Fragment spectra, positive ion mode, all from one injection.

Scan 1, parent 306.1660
m=60.0448;h=7 = C2H6NO+ / m=70.0654;h=11 = C4H8N+ / m=72.0810;h=5 = C4H10N+ / m=84.0445;h=2
m=84.0809;h=8 = C5H10N+ / m=86.0965;h=36 = C5H12N+ / m=87.0553;h=10 = C3H7N2O+ / m=87.0998;h=3
m=88.0394;h=2 / m=106.0499;h=2 / m=110.0714;h=5 = C5H8N3+ (C7H16O6 lost) / m=112.0507;h=2
m=116.0707;h=4 / m=121.0650;h=2 / m=127.0392;h=1 / m=128.1073;h=4 = C7H14NO+ (C5H10N2O5 lost)
m=129.1024;h=6 = C6H13N2O+ (C6H11NO5 lost) / m=143.0817;h=1 / m=152.0569;h=1 / m=156.0768;h=2
m=158.1173;h=1 / m=173.1286;h=100 = C8H17N2O2+ (C4H7NO4 lost) / m=174.1319;h=9 / m=201.1238;h=19 = C9H17N2O3+ (C3H7NO3 lost)
m=202.1271;h=3 / m=203.0667;h=1 / m=219.1341;h=1 / m=288.1556;h=2
Result: C12H24N3O6+; most likely C12H23N3O6 as [M+H]+. No structure assigned. Observed at 0.4 min.
Ranked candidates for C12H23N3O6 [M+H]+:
- Ser-Leu-Ser, CC(C)CC(NC(=O)C(N)CO)C(=O)NC(CO)C(=O)O, p=16%
- Ser-Ile-Ser, CCC(C)C(NC(=O)C(N)CO)C(=O)NC(CO)C(=O)O, p=4%
- something else, p=80%

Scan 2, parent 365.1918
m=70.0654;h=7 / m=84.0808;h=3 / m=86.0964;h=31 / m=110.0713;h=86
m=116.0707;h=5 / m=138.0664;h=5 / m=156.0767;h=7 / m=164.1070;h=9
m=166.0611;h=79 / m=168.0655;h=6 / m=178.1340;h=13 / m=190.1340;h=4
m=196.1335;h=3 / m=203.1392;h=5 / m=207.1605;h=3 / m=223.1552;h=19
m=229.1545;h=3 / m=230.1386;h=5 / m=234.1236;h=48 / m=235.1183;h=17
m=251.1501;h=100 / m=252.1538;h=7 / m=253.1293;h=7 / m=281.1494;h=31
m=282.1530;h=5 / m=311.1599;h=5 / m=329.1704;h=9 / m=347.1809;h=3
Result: Ion formula probably C15H29N2O8+. The call may need more than this one scan. Observed at 0.4 min.

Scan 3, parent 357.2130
m=70.0654;h=100 = C4H8N+ / m=71.0688;h=4 / m=72.0810;h=13 = C4H10N+ / m=74.0603;h=4
m=84.0445;h=7 = C4H6NO+ / m=84.0809;h=23 = C5H10N+ / m=86.0965;h=32 = C5H12N+ / m=101.0709;h=3
m=110.0715;h=4 / m=128.0709;h=2 / m=129.1024;h=16 = C6H13N2O+ / m=130.0501;h=32 = C5H8NO3+
m=130.0866;h=2 / m=147.0766;h=63 = C5H11N2O3+ / m=147.1130;h=2 / m=148.0802;h=2
m=183.1495;h=68 = C10H19N2O+ (C6H10N2O4 lost) / m=184.1529;h=7 / m=185.1650;h=6 = C10H21N2O+ (C6H8N2O4 lost) / m=187.1080;h=3
m=195.1136;h=4 / m=209.0922;h=3 / m=211.1443;h=16 = C11H19N2O2+ (C5H10N2O3 lost) / m=212.1478;h=2
m=213.1600;h=2 / m=257.1497;h=3 / m=260.1602;h=9 = C11H22N3O4+ (C5H7NO lost) / m=357.2144;h=6 = C16H29N4O5+ precursor
Result: [M+H]+ of C16H28N4O5; a weak lead is Ile-Pro-Gln, CCC(C)C(N)C(=O)N1CCCC1C(=O)NC(CCC(N)=O)C(=O)O or something close to it. Observed at 0.4 min.
Ranked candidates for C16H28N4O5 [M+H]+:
- Leu-Pro-Gln, CC(C)CC(N)C(=O)N1CCCC1C(=O)NC(CCC(N)=O)C(=O)O, p=24%
- Ile-Pro-Gln, CCC(C)C(N)C(=O)N1CCCC1C(=O)NC(CCC(N)=O)C(=O)O, p=15%
- something else, p=61%

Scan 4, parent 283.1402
m=70.0654;h=100 = C4H8N+ / m=72.0811;h=8 = C4H10N+ / m=74.0061;h=14 / m=74.0602;h=23 = C3H8NO+
m=84.0444;h=9 = C4H6NO+ (C8H13N3O3 lost) / m=84.0808;h=24 = C5H10N+ (C7H9N3O4 lost) / m=86.0964;h=15 = C5H12N+ (C7H7N3O4 lost) / m=94.0651;h=7 = C6H8N+ (C6H11N3O4 lost)
m=95.0604;h=7 = C5H7N2+ (C7H12N2O4 lost) / m=110.0713;h=9 = C5H8N3+ (C7H11NO4 lost) / m=112.0870;h=26 = C5H10N3+ (C7H9NO4 lost) / m=129.1023;h=6 = C6H13N2O+ (C6H6N2O3 lost)
m=130.0501;h=14 = C5H8NO3+ (C7H11N3O lost) / m=134.0966;h=16 = C9H12N+ (C3H7N3O4 lost) / m=136.0759;h=16 = C8H10NO+ (C4H9N3O3 lost) / m=162.0912;h=11 = C10H12NO+ (C2H7N3O3 lost)
m=177.0329;h=27 / m=180.0146;h=7 / m=182.0813;h=12 = C9H12NO3+ (C3H7N3O lost) / m=195.1495;h=11 = C11H19N2O+ (CN2O3 lost)
m=206.0815;h=7 = C11H12NO3+ (CH7N3O lost) / m=209.0921;h=7 = C10H13N2O3+ (C2H6N2O lost) / m=210.0874;h=34 = C9H12N3O3+ (C3H7NO lost) / m=211.0956;h=6
m=212.1031;h=20 = C9H14N3O3+ (C3H5NO lost) / m=248.1028;h=15 = C12H14N3O3+ (H2O + NH3 lost) / m=265.1295;h=40 = C12H17N4O3+ (H2O lost) / m=283.1405;h=34 = C12H19N4O4+ precursor
Result: Ion formula probably C12H19N4O4+. This scan alone may not settle the call. Observed at 0.4 min.

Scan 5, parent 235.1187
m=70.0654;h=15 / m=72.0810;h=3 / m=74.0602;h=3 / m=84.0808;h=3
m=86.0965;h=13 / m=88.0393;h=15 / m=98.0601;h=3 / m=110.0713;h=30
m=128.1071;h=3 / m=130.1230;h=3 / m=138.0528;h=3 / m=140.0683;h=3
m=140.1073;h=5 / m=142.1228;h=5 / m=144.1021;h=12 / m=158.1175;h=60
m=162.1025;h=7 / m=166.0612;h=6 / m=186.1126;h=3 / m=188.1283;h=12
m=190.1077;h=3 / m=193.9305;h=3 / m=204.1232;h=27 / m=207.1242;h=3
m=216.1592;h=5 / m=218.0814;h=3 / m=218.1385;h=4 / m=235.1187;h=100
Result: The ion is C11H15N4O2+. This scan alone may not settle the call. Observed at 0.5 min.

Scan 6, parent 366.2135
m=70.0654;h=4 = C4H8N+ / m=83.0604;h=2 / m=84.0808;h=2 / m=86.0965;h=19 = C5H12N+
m=95.0604;h=2 / m=110.0714;h=79 = C5H8N3+ / m=111.0747;h=4 / m=116.0707;h=5 = C5H10NO2+
m=138.0664;h=4 = C6H8N3O+ / m=156.0767;h=6 = C6H10N3O2+ / m=166.0611;h=77 = C7H8N3O2+ / m=167.0644;h=6
m=171.0765;h=2 / m=178.1340;h=13 = C10H16N3+ (C7H12N2O4 lost) / m=190.1340;h=4 / m=207.1606;h=3
m=223.1552;h=18 = C11H19N4O+ (C6H9NO3 lost) / m=224.1589;h=2 / m=234.1236;h=48 = C12H16N3O2+ (C5H12N2O2 lost) / m=235.1188;h=13 = C11H15N4O2+ (C6H13NO2 lost)
m=235.1277;h=3 / m=236.1223;h=2 / m=251.1501;h=100 = C12H19N4O2+ (C5H9NO2 lost) / m=252.1539;h=13
m=253.1294;h=7 = C11H17N4O3+ (C6H11NO lost) / m=269.1604;h=3 / m=281.1494;h=6 = C14H21N2O4+ (C3H7N3 lost) / m=366.2134;h=7 = C17H28N5O4+ precursor
Result: [M+H]+ of C17H27N5O4; a weak lead is CC(C)CC(N)C(=O)NC(Cc1cnc[nH]1)C(=O)N1CCCC1C(=O)O or something close to it. Observed at 0.5 min.
Ranked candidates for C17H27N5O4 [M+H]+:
- CC(C)CC(N)C(=O)NC(Cc1cnc[nH]1)C(=O)N1CCCC1C(=O)O, p=39%
- CCC(C)C(N)C(=O)NC(Cc1cnc[nH]1)C(=O)N1CCCC1C(=O)O, p=17%
- something else, p=44%

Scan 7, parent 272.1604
m=70.0654;h=76 = C4H8N+ / m=71.0687;h=3 / m=72.0810;h=9 = C4H10N+ / m=84.0808;h=2
m=86.0964;h=3 / m=118.0863;h=2 / m=127.0867;h=100 = C6H11N2O+ (C6H11NO3 lost) / m=128.0707;h=2
m=128.0900;h=7 / m=129.1024;h=1 / m=155.0815;h=50 = C7H11N2O2+ (C5H11NO2 lost) / m=156.0846;h=4
m=169.1335;h=1 / m=173.0922;h=3 / m=215.1389;h=20 = C10H19N2O3+ (C2H3NO lost) / m=216.1424;h=2
m=226.1548;h=2 / m=254.1495;h=2 / m=255.1337;h=4 / m=272.1601;h=10 = C12H22N3O4+ precursor
Result: [M+H]+ of C12H21N3O4; a weak lead is Gly-Pro-Val, CC(C)C(NC(=O)C1CCCN1C(=O)CN)C(=O)O or something close to it. Observed at 0.5 min.
Ranked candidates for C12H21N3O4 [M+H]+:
- Gly-Pro-Val, CC(C)C(NC(=O)C1CCCN1C(=O)CN)C(=O)O, p=68%
- something else, p=32%

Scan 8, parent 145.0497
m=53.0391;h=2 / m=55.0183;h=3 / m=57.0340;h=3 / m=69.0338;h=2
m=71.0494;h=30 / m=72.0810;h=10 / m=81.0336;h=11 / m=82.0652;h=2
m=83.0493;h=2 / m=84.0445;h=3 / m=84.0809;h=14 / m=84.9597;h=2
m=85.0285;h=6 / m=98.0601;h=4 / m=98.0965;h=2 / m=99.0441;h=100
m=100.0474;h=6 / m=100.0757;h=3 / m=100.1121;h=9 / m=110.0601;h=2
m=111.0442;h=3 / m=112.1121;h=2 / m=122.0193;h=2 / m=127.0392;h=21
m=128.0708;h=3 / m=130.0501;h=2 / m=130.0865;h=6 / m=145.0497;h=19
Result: Precursor loses H2O to 127.0392, CH2O2 to 99.0441, CH2O2 + H2O to 81.0336, C2H2O3 to 71.0494. By mass alone: 127.0392 C6H7O3+, 99.0441 C5H7O2+, 85.0285 C4H5O2+, 81.0336 C5H5O+, 71.0494 C4H7O+. No formula scored well. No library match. Observed at 0.5 min.

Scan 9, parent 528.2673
m=70.0654;h=7 = C4H8N+ / m=81.0337;h=9 = C5H5O+ / m=86.0965;h=7 = C5H12N+ / m=110.0714;h=37 = C5H8N3+
m=111.0442;h=17 = C6H7O2+ / m=116.0707;h=6 = C5H10NO2+ / m=126.0551;h=6 = C6H8NO2+ / m=166.0611;h=14 = C7H8N3O2+
m=194.1180;h=13 = C11H16NO2+ / m=221.1395;h=14 / m=230.1387;h=44 = C11H20NO4+ / m=231.1422;h=6
m=234.1237;h=100 = C12H16N3O2+ / m=235.1187;h=11 / m=235.1273;h=11 / m=248.1493;h=11 = C11H22NO5+
m=251.1502;h=25 = C12H19N4O2+ / m=253.1296;h=7 = C11H17N4O3+ / m=301.1660;h=14 = C16H21N4O2+ / m=313.1659;h=8 = C16H25O6+
m=329.1609;h=9 = C16H25O7+ (C7H13N5O2 lost) / m=331.1763;h=9 / m=349.1870;h=11 / m=359.1712;h=14 = C17H27O8+ (C6H11N5O lost)
m=366.2135;h=8 = C17H28N5O4+ (C6H10O5 lost) / m=377.1820;h=6 / m=444.2240;h=7 / m=474.2344;h=7 = C23H32N5O6+ (3 H2O lost)
Result: C23H38N5O9+; most likely C23H37N5O9 as [M+H]+. No structure assigned. Observed at 0.5 min.
Ranked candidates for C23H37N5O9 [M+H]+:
- CC(C)CC(NCC(=O)C(O)C(O)C(O)CO)C(=O)NC(Cc1cnc[nH]1)C(=O)N1CCCC1C(=O)O (in silico), p=17%
- CCC(C)C(NCC(=O)C(O)C(O)C(O)CO)C(=O)NC(Cc1cnc[nH]1)C(=O)N1CCCC1C(=O)O (in silico), p=3%
- something else, p=80%

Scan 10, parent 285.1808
m=70.0654;h=100 = C4H8N+ / m=71.0688;h=2 / m=72.0811;h=6 = C4H10N+ / m=84.0445;h=2
m=84.0808;h=5 = C5H10N+ / m=86.0965;h=28 = C5H12N+ (C9H13NO4 lost) / m=110.0715;h=3 / m=116.0708;h=5 = C5H10NO2+ (C9H15NO2 lost)
m=120.0809;h=2 / m=129.1024;h=4 / m=132.0809;h=1 / m=141.1024;h=3
m=143.1181;h=19 = C7H15N2O+ (C7H10O3 lost) / m=169.0972;h=2 / m=169.1337;h=2 / m=171.1129;h=3
m=173.0923;h=2 / m=183.1495;h=46 = C10H19N2O+ (C4H6O3 lost) / m=184.1529;h=3 / m=187.1081;h=5 = C8H15N2O3+ (C6H10O lost)
m=189.1236;h=7 = C8H17N2O3+ (C6H8O lost) / m=195.1500;h=1 / m=211.1443;h=12 = C11H19N2O2+ (C3H6O2 lost) / m=215.1391;h=6 = C10H19N2O3+ (C4H6O lost)
m=222.1125;h=2 / m=267.1339;h=2 / m=268.1183;h=2 / m=285.1808;h=8 = C14H25N2O4+ precursor
Result: C14H25N2O4+; most likely C14H24N2O4 as [M+H]+. No structure assigned. Observed at 0.5 min.

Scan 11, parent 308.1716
m=69.0338;h=2 / m=70.0654;h=9 = C4H8N+ / m=84.0445;h=2 / m=84.0809;h=5 = C5H10N+
m=85.0285;h=1 / m=86.0965;h=4 = C5H12N+ / m=91.0542;h=2 / m=97.0284;h=5 = C5H5O2+
m=98.0600;h=6 = C5H8NO+ / m=120.0809;h=12 = C8H10N+ (C6H12N4O3 lost) / m=125.0711;h=6 = C6H9N2O+ (C8H13N3O2 lost) / m=127.0391;h=2
m=129.1025;h=2 / m=132.0810;h=7 = C9H10N+ (C5H12N4O3 lost) / m=143.0579;h=2 / m=166.0864;h=7 = C9H12NO2+ (C5H10N4O lost)
m=166.0974;h=4 = C8H12N3O+ (C6H10N2O2 lost) / m=167.1180;h=16 = C9H15N2O+ (C5H7N3O2 lost) / m=168.1213;h=2 / m=178.0865;h=3
m=195.1132;h=100 = C10H15N2O2+ (C4H7N3O lost) / m=196.1166;h=10 / m=198.0917;h=2 / m=244.0964;h=2
m=246.1125;h=3 / m=264.1229;h=9 / m=292.1177;h=15 / m=308.1716;h=88 = C14H22N5O3+ precursor
Result: Ion formula probably C14H22N5O3+. This ion alone may not settle the call. Observed at 0.5 min.

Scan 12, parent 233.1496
m=56.0499;h=9 = C3H6N+ (C7H15NO4 lost) / m=57.0340;h=1 / m=58.0656;h=4 / m=69.0701;h=1
m=70.0654;h=5 = C4H8N+ (C6H13NO4 lost) / m=72.0810;h=9 = C4H10N+ (C6H11NO4 lost) / m=74.0603;h=100 = C3H8NO+ (C7H13NO3 lost) / m=75.0636;h=4
m=84.0445;h=4 / m=84.0808;h=1 / m=86.0965;h=32 = C5H12N+ (C5H9NO4 lost) / m=87.0998;h=1
m=101.0710;h=6 = C4H9N2O+ (C6H12O3 lost) / m=110.0714;h=6 / m=132.1021;h=34 = C6H14NO2+ (C4H7NO2 lost) / m=133.1054;h=2
m=142.1228;h=3 / m=143.1180;h=2 / m=156.0767;h=5 / m=162.1025;h=1
m=166.0612;h=1 / m=169.1336;h=2 / m=187.1443;h=28 = C9H19N2O2+ (CH2O2 lost) / m=188.1478;h=3
m=193.9303;h=1 / m=215.1389;h=7 = C10H19N2O3+ (H2O lost) / m=216.1593;h=2 / m=233.1495;h=14 = C10H21N2O4+ precursor
Result: C10H21N2O4+; most likely C10H20N2O4 as [M+H]+. No structure assigned. Observed at 0.5 min.
Ranked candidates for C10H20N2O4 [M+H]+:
- Threonylleucine, CC(C)CC(NC(=O)C(N)C(C)O)C(=O)O, p=30%
- Thr-Ile, CCC(C)C(NC(=O)C(N)C(C)O)C(=O)O, p=10%
- something else, p=60%

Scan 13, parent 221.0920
m=56.0500;h=11 = C3H6N+ (C8H7NO3 lost) / m=60.0448;h=2 / m=61.0110;h=2 / m=70.0654;h=3
m=72.0810;h=2 / m=86.0965;h=3 / m=90.0550;h=1 / m=94.0651;h=3
m=104.0529;h=18 / m=107.0492;h=4 = C7H7O+ (C4H6N2O2 lost) / m=110.0714;h=1 / m=130.0654;h=17 = C9H8N+ (C2H5NO3 lost)
m=131.0688;h=2 / m=132.0445;h=7 = C8H6NO+ (C3H7NO2 lost) / m=136.0759;h=1 / m=157.0760;h=8 = C10H9N2+ (CH2O2 + H2O lost)
m=158.0600;h=33 = C10H8NO+ (CH5NO2 lost) / m=159.0633;h=3 / m=175.0868;h=100 = C10H11N2O+ (CH2O2 lost) / m=176.0708;h=1
m=176.0824;h=2 / m=176.0900;h=12 / m=186.0553;h=1 / m=203.0818;h=1
m=204.0657;h=4 = C11H10NO3+ (NH3 lost) / m=204.0769;h=2 / m=205.0533;h=2 / m=221.0920;h=25 = C11H13N2O3+ precursor
Result: [M+H]+ of C11H12N2O3; best candidate, uncertain: Oxindolylalanine, NC(CC1C(=O)Nc2ccccc21)C(=O)O. Observed at 0.5 min.
Ranked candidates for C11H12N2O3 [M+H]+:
- Oxindolylalanine, NC(CC1C(=O)Nc2ccccc21)C(=O)O, p=62%
- O=C(O)C1CC2c3ccccc3NOC2N1, p=4%
- 2-(3-amino-2-oxo-3,4-dihydro-1H-quinolin-4-yl)acetic acid, NC1C(=O)Nc2ccccc2C1CC(=O)O, p=4%
- O=C(O)C1CC2(O)c3ccccc3NC2N1, p=3%
- something else, p=27%

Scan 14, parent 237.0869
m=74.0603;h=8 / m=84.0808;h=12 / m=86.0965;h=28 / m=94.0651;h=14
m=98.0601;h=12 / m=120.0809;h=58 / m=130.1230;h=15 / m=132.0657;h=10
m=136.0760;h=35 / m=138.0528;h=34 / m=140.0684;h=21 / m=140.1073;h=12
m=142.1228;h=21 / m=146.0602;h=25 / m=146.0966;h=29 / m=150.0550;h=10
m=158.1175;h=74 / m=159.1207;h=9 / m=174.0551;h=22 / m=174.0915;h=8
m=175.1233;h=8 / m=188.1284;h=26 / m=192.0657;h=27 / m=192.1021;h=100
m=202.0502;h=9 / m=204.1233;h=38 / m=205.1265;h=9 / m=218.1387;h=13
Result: Ion formula probably C11H13N2O4+. Some main peaks are unassigned, so the spectrum may be mixed. Observed at 0.6 min.

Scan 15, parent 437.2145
m=70.0654;h=31 = C4H8N+ / m=72.0810;h=4 / m=84.0444;h=4 / m=84.0809;h=8 = C5H10N+
m=86.0965;h=53 = C5H12N+ / m=87.0999;h=3 / m=95.0603;h=5 = C5H7N2+ / m=102.0550;h=5 = C4H8NO2+
m=110.0714;h=100 = C5H8N3+ / m=111.0748;h=4 / m=120.0808;h=3 / m=129.1024;h=5 = C6H13N2O+
m=130.0503;h=3 / m=136.0761;h=9 = C8H10NO+ / m=141.0667;h=2 / m=149.0235;h=3
m=156.0768;h=95 = C6H10N3O2+ / m=157.0801;h=8 / m=158.1176;h=11 = C8H16NO2+ / m=166.0613;h=4
m=178.1231;h=3 / m=180.0771;h=3 / m=203.1031;h=31 = C8H15N2O4+ / m=207.1135;h=2
m=234.1235;h=3 / m=295.1760;h=3 / m=354.1810;h=2 / m=437.2142;h=23 = C19H29N6O6+ precursor
Result: Ion formula probably C19H29N6O6+. Observed at 0.7 min.

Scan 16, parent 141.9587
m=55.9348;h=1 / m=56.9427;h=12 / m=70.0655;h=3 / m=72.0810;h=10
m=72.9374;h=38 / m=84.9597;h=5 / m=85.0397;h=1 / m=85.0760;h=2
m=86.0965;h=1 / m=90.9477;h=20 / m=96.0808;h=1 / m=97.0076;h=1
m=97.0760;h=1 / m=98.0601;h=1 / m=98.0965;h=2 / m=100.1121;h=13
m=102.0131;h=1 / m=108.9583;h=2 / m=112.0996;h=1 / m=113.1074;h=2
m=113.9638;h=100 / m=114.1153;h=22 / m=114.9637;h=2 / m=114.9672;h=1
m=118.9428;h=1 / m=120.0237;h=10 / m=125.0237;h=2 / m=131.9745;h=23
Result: Reads as inorganic or metal-containing ion. Observed at 0.7 min.

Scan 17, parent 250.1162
m=56.0500;h=4 = C3H6N+ (C7H11N2NaO3 lost) / m=64.9713;h=1 / m=67.9162;h=1 / m=69.0703;h=1
m=70.0654;h=6 = C4H8N+ (C6H9N2NaO3 lost) / m=72.0810;h=7 = C4H10N+ (C6H7N2NaO3 lost) / m=84.0446;h=2 / m=84.0809;h=7 = C5H10N+ (C5H7N2NaO3 lost)
m=86.0965;h=11 = C5H12N+ (C5H5N2NaO3 lost) / m=91.0542;h=2 / m=106.0487;h=4 / m=110.0603;h=1
m=110.0713;h=6 = C5H8N3+ (C5H9NaO3 lost) / m=116.0709;h=6 = C5H10NO2+ (C5H7N2NaO lost) / m=120.0809;h=2 / m=129.1026;h=2
m=132.8654;h=1 / m=137.0843;h=1 / m=138.0528;h=56 = C5H9NNaO2+ (C5H8N2O lost) / m=139.0563;h=1
m=154.0476;h=6 = C5H9NNaO3+ (C5H8N2 lost) / m=154.0839;h=22 = C6H13NNaO2+ (C4H4N2O lost) / m=157.9953;h=1 / m=166.0613;h=3 = C7H8N3O2+ (C3H9NaO lost)
m=178.1341;h=2 / m=223.1553;h=1 / m=233.1282;h=3 / m=250.1162;h=100 = C10H17N3NaO3+ precursor
Result: Ion formula probably C10H17N3NaO3+. Observed at 0.7 min.

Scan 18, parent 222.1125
m=70.0654;h=1 / m=86.0965;h=1 / m=96.0444;h=1 / m=98.0601;h=2
m=103.0543;h=1 / m=108.0444;h=2 / m=119.0731;h=4 / m=120.0811;h=2
m=127.0390;h=2 / m=129.0701;h=1 / m=130.0653;h=3 / m=134.0605;h=1
m=143.0733;h=1 / m=155.9749;h=2 / m=158.0965;h=20 = C11H12N+ (CH2O2 + H2O lost) / m=159.0996;h=3
m=176.0710;h=1 / m=176.1072;h=100 = C11H14NO+ (CH2O2 lost) / m=177.1105;h=13 / m=177.9566;h=1
m=222.1125;h=7 = C12H16NO3+ precursor
Result: [M+H]+ of C12H15NO3; best candidate, uncertain: 2-(2-oxopropylamino)-3-phenylpropanoic acid, CC(=O)CNC(Cc1ccccc1)C(=O)O. Observed at 0.7 min.
Ranked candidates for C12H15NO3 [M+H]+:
- 2-(2-oxopropylamino)-3-phenylpropanoic acid, CC(=O)CNC(Cc1ccccc1)C(=O)O, p=54%
- something else, p=46%

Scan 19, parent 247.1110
m=56.0499;h=24 = C3H6N+ (C7H13NO3S lost) / m=61.0110;h=6 = C2H5S+ (C8H14N2O3 lost) / m=70.0290;h=35 = C3H4NO+ (C7H15NO2S lost) / m=70.0654;h=15 = C4H8N+ (C6H11NO3S lost)
m=71.0324;h=1 / m=72.0810;h=1 / m=74.0239;h=16 = C2H4NO2+ (C8H15NOS lost) / m=86.0965;h=100 = C5H12N+ (C5H7NO3S lost)
m=87.0998;h=5 / m=88.0394;h=4 = C3H6NO2+ (C7H13NOS lost) / m=104.0528;h=50 = C4H10NS+ (C6H9NO3 lost) / m=105.0563;h=2
m=106.0488;h=1 / m=116.0707;h=78 = C5H10NO2+ (C5H9NOS lost) / m=117.0741;h=4 / m=132.1021;h=39 = C6H14NO2+ (C4H5NOS lost)
m=133.1054;h=2 / m=138.0914;h=2 / m=144.0809;h=5 = C10H10N+ (H9NO3S lost) / m=155.1179;h=10 = C8H15N2O+ (C2H4O2S lost)
m=182.0815;h=3 / m=183.1131;h=3 / m=184.0969;h=3 / m=199.1081;h=6 = C9H15N2O3+ (CH4S lost)
m=201.1237;h=69 = C9H17N2O3+ (CH2S lost) / m=202.1273;h=7 / m=229.1179;h=2 / m=247.1109;h=11 = C10H19N2O3S+ precursor
Result: [M+H]+ of C10H18N2O3S; a weak lead is Methionylproline, CSCCC(N)C(=O)N1CCCC1C(=O)O or something close to it. Observed at 0.7 min.
Ranked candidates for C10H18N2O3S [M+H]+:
- Methionylproline, CSCCC(N)C(=O)N1CCCC1C(=O)O, p=60%
- something else, p=40%

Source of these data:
Sample origin: Lactobacillus gasseri
MS platform: Q Exactive
Preparation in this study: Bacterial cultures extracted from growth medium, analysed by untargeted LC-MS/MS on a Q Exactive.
Material: bacterial culture
Strain: G000014425 | Lactobacillus gasseri MV-22
Treatment: bile acids added
Time: 72 h
Study: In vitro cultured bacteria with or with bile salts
